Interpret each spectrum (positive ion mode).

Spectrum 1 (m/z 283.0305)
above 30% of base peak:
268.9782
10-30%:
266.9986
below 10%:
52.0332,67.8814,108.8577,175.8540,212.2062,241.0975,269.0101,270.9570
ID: Reads as inorganic or metal-containing ion. Estimated probability 0.80. Retention 364 s.

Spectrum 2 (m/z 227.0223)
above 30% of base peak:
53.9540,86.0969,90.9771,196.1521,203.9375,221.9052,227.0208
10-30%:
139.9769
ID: Reads as inorganic or metal-containing ion. Estimated probability 0.80. Retention 375 s.

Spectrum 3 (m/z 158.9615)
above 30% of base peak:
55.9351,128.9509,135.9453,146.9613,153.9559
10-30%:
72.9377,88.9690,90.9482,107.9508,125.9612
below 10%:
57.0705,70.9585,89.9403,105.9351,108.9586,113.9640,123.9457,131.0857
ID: Reads as inorganic or metal-containing ion. Estimated probability 0.80. Retention 375 s.

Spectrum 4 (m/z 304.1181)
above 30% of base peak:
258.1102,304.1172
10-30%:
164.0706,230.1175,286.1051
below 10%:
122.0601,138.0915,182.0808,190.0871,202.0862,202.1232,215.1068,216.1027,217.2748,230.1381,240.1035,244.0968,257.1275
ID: C16H18NO5+; most likely C16H17NO5 as [M+H]+. No structure assigned. Retention 378 s.

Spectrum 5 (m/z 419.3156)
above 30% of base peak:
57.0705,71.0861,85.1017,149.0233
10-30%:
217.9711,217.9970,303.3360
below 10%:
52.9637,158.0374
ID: Tentative formulas, best first: C26H43O4+ 0.86. If right, neutral C26H42O4, [M+H]+. Assuming C26H43O4+: fragment formulas: 149.0233 C8H5O3+, 85.1017 C6H13+, 71.0861 C5H11+, 57.0705 C4H9+. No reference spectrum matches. Retention 385 s.

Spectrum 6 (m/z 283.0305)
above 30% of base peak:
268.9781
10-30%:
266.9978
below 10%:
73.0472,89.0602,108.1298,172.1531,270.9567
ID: Reads as inorganic or metal-containing ion. Estimated probability 0.80. Retention 407 s.

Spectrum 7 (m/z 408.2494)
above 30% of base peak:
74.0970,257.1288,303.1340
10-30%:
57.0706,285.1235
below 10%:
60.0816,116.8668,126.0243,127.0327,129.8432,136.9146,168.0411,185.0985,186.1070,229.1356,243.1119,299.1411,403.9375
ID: Ion formula probably C21H34N3O5+. Another ion of the same compound would help confirm this. Estimated probability 0.59. Retention 409 s.
Peak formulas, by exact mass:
57.0706 = C4H9+
74.0970 = C4H12N+

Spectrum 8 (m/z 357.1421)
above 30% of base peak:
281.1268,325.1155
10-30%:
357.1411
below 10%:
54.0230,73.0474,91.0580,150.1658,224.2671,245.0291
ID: Ion formula C17H22N2NaO5+; adduct and structure open. Another ion of the same compound would help confirm this. Retention 409 s.

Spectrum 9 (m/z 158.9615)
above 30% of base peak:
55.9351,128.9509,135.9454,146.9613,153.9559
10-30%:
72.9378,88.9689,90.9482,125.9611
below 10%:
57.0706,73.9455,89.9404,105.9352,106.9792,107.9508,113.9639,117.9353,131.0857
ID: Reads as inorganic or metal-containing ion. Estimated probability 0.80. Retention 419 s.

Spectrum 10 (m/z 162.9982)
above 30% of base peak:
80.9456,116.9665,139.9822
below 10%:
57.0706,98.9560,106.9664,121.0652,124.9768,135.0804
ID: Reads as inorganic or metal-containing ion. Estimated probability 0.80. Retention 437 s.

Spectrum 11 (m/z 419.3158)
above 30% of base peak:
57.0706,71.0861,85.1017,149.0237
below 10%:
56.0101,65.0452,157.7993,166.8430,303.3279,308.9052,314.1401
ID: Small ions: 85.1017 C6H13+, 71.0861 C5H11+. No confident formula. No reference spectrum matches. Retention 443 s.

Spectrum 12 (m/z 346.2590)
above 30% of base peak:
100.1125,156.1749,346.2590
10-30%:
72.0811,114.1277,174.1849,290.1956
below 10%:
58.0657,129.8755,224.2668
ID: C18H36NO5+; most likely C18H35NO5 as [M+H]+. No structure assigned. Likely class: Carboxylic acids and derivatives. Estimated probability 0.87. Retention 444 s.
Peak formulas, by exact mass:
58.0657 = C3H8N+
72.0811 = C4H10N+
100.1125 = C6H14N+
114.1277 = C7H16N+
156.1749 = C10H22N+
174.1849 = C10H24NO+
346.2590 = C18H36NO5+ precursor

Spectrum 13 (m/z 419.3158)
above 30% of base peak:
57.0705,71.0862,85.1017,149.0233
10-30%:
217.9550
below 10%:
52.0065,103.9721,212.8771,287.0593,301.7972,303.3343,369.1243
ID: Tentative formulas, best first: C26H43O4+ 0.88. If right, neutral C26H42O4, [M+H]+. Assuming C26H43O4+: assigned ions: 149.0233 C8H5O3+, 85.1017 C6H13+, 71.0862 C5H11+, 57.0705 C4H9+. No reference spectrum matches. Retention 469 s.

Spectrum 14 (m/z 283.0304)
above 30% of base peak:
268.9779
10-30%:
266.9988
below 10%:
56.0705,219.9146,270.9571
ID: Reads as inorganic or metal-containing ion. Estimated probability 0.80. Retention 476 s.

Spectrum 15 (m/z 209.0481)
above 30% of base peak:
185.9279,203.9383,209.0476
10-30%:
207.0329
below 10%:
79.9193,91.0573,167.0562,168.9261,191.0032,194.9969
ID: Reads as inorganic or metal-containing ion. A better scan would help confirm this. Estimated probability 0.78. Retention 479 s.

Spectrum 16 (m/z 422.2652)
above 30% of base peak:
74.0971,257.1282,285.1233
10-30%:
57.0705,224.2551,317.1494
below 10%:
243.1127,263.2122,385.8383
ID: Small ions: 74.0971 C4H12N+, 57.0705 C4H9+. No confident formula. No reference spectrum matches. Retention 481 s.

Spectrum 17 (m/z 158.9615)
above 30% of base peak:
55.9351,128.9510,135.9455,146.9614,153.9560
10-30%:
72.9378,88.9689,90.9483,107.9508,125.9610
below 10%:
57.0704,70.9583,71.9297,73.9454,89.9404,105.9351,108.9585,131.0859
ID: Reads as inorganic or metal-containing ion. Estimated probability 0.80. Retention 502 s.

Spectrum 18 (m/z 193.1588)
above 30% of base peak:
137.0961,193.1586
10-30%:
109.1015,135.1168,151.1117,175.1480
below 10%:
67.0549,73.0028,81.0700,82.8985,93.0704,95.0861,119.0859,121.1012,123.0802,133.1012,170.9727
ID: C13H21O+; most likely C13H20O as [M+H]+. No structure assigned. Estimated probability 0.80. Retention 503 s.
Peak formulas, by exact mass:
67.0549 = C5H7+
81.0700 = C6H9+
93.0704 = C7H9+
95.0861 = C7H11+ (loss of C6H10O)
109.1015 = C8H13+ (loss of C5H8O)
119.0859 = C9H11+ (loss of C4H10O)
121.1012 = C9H13+ (loss of C4H8O)
123.0802 = C8H11O+ (loss of C5H10)
133.1012 = C10H13+ (loss of C3H8O)
135.1168 = C10H15+ (loss of C3H6O)
137.0961 = C9H13O+ (loss of C4H8)
151.1117 = C10H15O+ (loss of C3H6)
175.1480 = C13H19+ (loss of H2O)
193.1586 = C13H21O+ precursor
Ranked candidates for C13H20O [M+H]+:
Ionone, CC(=O)C=CC1C(C)=CCCC1(C)C (0.42)
3,5,5-trimethyl-6-(2-methylprop-1-enyl)cyclohex-3-en-1-one, CC(C)=CC1C(=O)CC(C)=CC1(C)C (0.04)
other (0.54)

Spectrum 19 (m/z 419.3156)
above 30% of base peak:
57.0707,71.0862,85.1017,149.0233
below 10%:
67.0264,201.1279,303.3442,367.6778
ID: Small ions: 149.0233 C8H5O3+, 85.1017 C6H13+, 71.0862 C5H11+. Commonly read as 149.0233 (phthalate), though other structures fit. No confident formula. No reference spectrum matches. Retention 505 s.

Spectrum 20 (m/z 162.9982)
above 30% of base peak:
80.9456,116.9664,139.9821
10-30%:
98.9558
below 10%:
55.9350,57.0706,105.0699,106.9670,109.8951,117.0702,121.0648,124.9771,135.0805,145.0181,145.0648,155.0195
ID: Reads as inorganic or metal-containing ion. Estimated probability 0.80. Retention 522 s.

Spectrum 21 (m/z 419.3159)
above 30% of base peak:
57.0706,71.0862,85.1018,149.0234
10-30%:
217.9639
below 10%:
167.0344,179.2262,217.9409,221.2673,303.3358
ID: Small ions: 149.0234 C8H5O3+, 85.1018 C6H13+, 71.0862 C5H11+. Commonly read as 149.0234 (phthalate), though other structures fit. No confident formula. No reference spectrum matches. Retention 543 s.

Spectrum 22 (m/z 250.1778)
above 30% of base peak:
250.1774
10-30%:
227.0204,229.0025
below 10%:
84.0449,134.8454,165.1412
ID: Ion formula C13H25NNaO2+; adduct and structure open. Another ion of the same compound would help confirm this. Retention 555 s.

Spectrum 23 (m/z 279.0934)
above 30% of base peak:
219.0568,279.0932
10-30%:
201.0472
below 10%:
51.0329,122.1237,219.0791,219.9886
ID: Ion formula probably C18H16OP+. Retention 571 s.

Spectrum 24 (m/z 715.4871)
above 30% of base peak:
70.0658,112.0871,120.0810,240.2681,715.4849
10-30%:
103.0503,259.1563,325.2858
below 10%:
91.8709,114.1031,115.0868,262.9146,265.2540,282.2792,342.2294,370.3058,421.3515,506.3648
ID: Small ions: 120.0810 C8H10N+, 115.0868 C5H11N2O+, 114.1031 C5H12N3+, 112.0871 C5H10N3+, 103.0503 C3H7N2O2+, 70.0658 C4H8N+. Commonly read as 120.0810 (phenylalanine immonium), 70.0658 (proline immonium), though other structures fit. No confident formula. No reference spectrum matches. Retention 611 s.

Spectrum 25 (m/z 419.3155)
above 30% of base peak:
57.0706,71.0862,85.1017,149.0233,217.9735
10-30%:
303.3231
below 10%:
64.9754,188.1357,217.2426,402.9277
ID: Tentative formulas, best first: C26H43O4+ 0.84. If right, neutral C26H42O4, [M+H]+. Assuming C26H43O4+: assigned ions: 149.0233 C8H5O3+, 85.1017 C6H13+, 71.0862 C5H11+, 57.0706 C4H9+. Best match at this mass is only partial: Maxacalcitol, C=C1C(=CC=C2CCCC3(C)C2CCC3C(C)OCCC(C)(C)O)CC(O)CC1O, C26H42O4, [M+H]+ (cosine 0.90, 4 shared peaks). Retention 624 s.

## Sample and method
Organism or sample type: Trichormus variabilis ATCC 29413
MS platform: Q Exactive HF
Method: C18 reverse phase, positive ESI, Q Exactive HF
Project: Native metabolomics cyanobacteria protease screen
